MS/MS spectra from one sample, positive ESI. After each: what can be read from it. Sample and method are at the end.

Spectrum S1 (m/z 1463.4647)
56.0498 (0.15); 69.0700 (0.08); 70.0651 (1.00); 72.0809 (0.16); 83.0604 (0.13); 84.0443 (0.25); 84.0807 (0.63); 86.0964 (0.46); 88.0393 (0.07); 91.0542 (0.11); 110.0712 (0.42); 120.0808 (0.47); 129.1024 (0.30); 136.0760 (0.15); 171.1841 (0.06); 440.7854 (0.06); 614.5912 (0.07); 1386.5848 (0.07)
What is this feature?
Small ions: 136.0760 C8H10NO+, 129.1024 C6H13N2O+, 120.0808 C8H10N+, 110.0712 C5H8N3+, 91.0542 C7H7+, 88.0393 C3H6NO2+, 86.0964 C5H12N+, 84.0807 C5H10N+, 84.0443 C4H6NO+, 83.0604 C4H7N2+, 72.0809 C4H10N+, 70.0651 C4H8N+, 69.0700 C5H9+, 56.0498 C3H6N+. Commonly read as 136.0760 (tyrosine immonium), 120.0808 (phenylalanine immonium), 110.0712 (histidine immonium), though other structures fit. Retention 306 s.

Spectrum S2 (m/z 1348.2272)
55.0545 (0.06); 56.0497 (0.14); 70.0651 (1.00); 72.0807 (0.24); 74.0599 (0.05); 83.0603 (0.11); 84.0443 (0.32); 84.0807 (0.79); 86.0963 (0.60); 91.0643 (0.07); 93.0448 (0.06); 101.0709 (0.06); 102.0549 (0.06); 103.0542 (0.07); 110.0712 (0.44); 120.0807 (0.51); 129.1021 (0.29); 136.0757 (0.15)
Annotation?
Small ions: 136.0757 C8H10NO+, 129.1021 C6H13N2O+, 120.0807 C8H10N+, 110.0712 C5H8N3+, 103.0542 C8H7+, 102.0549 C4H8NO2+, 101.0709 C4H9N2O+, 93.0448 C5H5N2+, 86.0963 C5H12N+, 84.0807 C5H10N+, 84.0443 C4H6NO+, 83.0603 C4H7N2+, 74.0599 C3H8NO+, 72.0807 C4H10N+, 70.0651 C4H8N+, 56.0497 C3H6N+, 55.0545 C4H7+. Commonly read as 136.0757 (tyrosine immonium), 120.0807 (phenylalanine immonium), 110.0712 (histidine immonium), though other structures fit. Retention 302 s.

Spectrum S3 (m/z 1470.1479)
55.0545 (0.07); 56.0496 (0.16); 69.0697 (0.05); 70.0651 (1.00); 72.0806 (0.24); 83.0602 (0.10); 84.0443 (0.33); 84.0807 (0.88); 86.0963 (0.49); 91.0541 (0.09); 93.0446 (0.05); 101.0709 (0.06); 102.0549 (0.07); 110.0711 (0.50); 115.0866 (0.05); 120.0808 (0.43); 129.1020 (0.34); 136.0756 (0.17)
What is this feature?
Small ions: 136.0756 C8H10NO+, 129.1020 C6H13N2O+, 120.0808 C8H10N+, 115.0866 C5H11N2O+, 110.0711 C5H8N3+, 102.0549 C4H8NO2+, 101.0709 C4H9N2O+, 93.0446 C5H5N2+, 91.0541 C7H7+, 86.0963 C5H12N+, 84.0807 C5H10N+, 84.0443 C4H6NO+, 83.0602 C4H7N2+, 72.0806 C4H10N+, 70.0651 C4H8N+, 56.0496 C3H6N+, 55.0545 C4H7+. Commonly read as 136.0756 (tyrosine immonium), 120.0808 (phenylalanine immonium), 110.0711 (histidine immonium), though other structures fit. Retention 313 s.

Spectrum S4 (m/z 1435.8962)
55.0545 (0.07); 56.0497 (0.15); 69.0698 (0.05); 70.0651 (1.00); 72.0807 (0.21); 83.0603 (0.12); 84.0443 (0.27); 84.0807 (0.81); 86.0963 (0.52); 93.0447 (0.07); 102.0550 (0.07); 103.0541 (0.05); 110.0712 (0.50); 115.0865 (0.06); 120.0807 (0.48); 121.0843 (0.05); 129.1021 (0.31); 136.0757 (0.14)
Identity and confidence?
Small ions: 136.0757 C8H10NO+, 129.1021 C6H13N2O+, 120.0807 C8H10N+, 115.0865 C5H11N2O+, 110.0712 C5H8N3+, 102.0550 C4H8NO2+, 93.0447 C5H5N2+, 86.0963 C5H12N+, 84.0807 C5H10N+, 84.0443 C4H6NO+, 83.0603 C4H7N2+, 72.0807 C4H10N+, 70.0651 C4H8N+, 56.0497 C3H6N+, 55.0545 C4H7+. Commonly read as 120.0807 (phenylalanine immonium), 110.0712 (histidine immonium), 86.0963 (leucine or isoleucine immonium), though other structures fit. Retention 311 s.

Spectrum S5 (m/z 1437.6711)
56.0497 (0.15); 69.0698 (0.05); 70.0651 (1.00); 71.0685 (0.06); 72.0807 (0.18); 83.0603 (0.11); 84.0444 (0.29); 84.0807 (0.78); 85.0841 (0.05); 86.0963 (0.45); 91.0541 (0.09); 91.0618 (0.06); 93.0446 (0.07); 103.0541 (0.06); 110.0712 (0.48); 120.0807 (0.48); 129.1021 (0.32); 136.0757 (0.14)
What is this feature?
Small ions: 136.0757 C8H10NO+, 129.1021 C6H13N2O+, 120.0807 C8H10N+, 110.0712 C5H8N3+, 103.0541 C8H7+, 93.0446 C5H5N2+, 91.0541 C7H7+, 86.0963 C5H12N+, 84.0807 C5H10N+, 84.0444 C4H6NO+, 83.0603 C4H7N2+, 72.0807 C4H10N+, 70.0651 C4H8N+, 69.0698 C5H9+, 56.0497 C3H6N+. Commonly read as 120.0807 (phenylalanine immonium), 110.0712 (histidine immonium), 86.0963 (leucine or isoleucine immonium), though other structures fit. Retention 307 s.

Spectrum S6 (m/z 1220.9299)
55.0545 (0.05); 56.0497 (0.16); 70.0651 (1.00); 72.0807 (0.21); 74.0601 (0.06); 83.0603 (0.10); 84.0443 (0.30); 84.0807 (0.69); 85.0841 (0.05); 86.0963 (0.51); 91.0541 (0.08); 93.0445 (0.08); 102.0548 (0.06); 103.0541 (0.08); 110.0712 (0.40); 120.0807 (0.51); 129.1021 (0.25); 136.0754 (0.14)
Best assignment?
Small ions: 136.0754 C8H10NO+, 129.1021 C6H13N2O+, 120.0807 C8H10N+, 110.0712 C5H8N3+, 103.0541 C8H7+, 102.0548 C4H8NO2+, 93.0445 C5H5N2+, 91.0541 C7H7+, 86.0963 C5H12N+, 84.0807 C5H10N+, 84.0443 C4H6NO+, 83.0603 C4H7N2+, 74.0601 C3H8NO+, 72.0807 C4H10N+, 70.0651 C4H8N+, 56.0497 C3H6N+. Commonly read as 120.0807 (phenylalanine immonium), 110.0712 (histidine immonium), 86.0963 (leucine or isoleucine immonium), though other structures fit. Retention 312 s.

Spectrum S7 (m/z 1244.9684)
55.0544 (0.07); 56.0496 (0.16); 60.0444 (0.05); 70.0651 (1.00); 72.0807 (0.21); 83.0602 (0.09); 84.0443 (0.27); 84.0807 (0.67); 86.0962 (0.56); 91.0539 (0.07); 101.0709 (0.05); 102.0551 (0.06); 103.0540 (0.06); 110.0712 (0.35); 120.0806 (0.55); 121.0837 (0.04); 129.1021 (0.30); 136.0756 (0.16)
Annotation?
Small ions: 136.0756 C8H10NO+, 129.1021 C6H13N2O+, 120.0806 C8H10N+, 110.0712 C5H8N3+, 103.0540 C8H7+, 102.0551 C4H8NO2+, 101.0709 C4H9N2O+, 91.0539 C7H7+, 86.0962 C5H12N+, 84.0807 C5H10N+, 84.0443 C4H6NO+, 83.0602 C4H7N2+, 72.0807 C4H10N+, 70.0651 C4H8N+, 60.0444 C2H6NO+, 56.0496 C3H6N+, 55.0544 C4H7+. Commonly read as 136.0756 (tyrosine immonium), 120.0806 (phenylalanine immonium), 110.0712 (histidine immonium), though other structures fit. Retention 311 s.

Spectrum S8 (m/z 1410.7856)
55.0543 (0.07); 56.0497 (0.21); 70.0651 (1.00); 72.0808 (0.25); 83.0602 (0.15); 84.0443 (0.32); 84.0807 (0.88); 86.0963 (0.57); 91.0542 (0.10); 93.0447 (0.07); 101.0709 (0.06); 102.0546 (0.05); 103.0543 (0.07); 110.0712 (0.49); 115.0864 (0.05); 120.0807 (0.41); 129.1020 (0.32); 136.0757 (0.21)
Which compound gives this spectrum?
Small ions: 136.0757 C8H10NO+, 129.1020 C6H13N2O+, 120.0807 C8H10N+, 115.0864 C5H11N2O+, 110.0712 C5H8N3+, 103.0543 C8H7+, 102.0546 C4H8NO2+, 101.0709 C4H9N2O+, 93.0447 C5H5N2+, 91.0542 C7H7+, 86.0963 C5H12N+, 84.0807 C5H10N+, 84.0443 C4H6NO+, 83.0602 C4H7N2+, 72.0808 C4H10N+, 70.0651 C4H8N+, 56.0497 C3H6N+, 55.0543 C4H7+. Commonly read as 136.0757 (tyrosine immonium), 120.0807 (phenylalanine immonium), 110.0712 (histidine immonium), though other structures fit. Retention 309 s.

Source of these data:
Organism: Mus musculus
Mass spectrometer: Q Exactive
Preparation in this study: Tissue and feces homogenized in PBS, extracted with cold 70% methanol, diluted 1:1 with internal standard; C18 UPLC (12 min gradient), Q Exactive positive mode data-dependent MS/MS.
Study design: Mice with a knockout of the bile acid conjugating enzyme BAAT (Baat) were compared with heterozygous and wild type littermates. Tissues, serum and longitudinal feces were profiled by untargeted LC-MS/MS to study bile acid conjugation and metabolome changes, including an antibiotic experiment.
Extract: 70% methanol
Genotype: wild type
Material: blood serum
Title: BAAT knockout mouse metabolome
Tags: Mouse, bile acid, BAAT
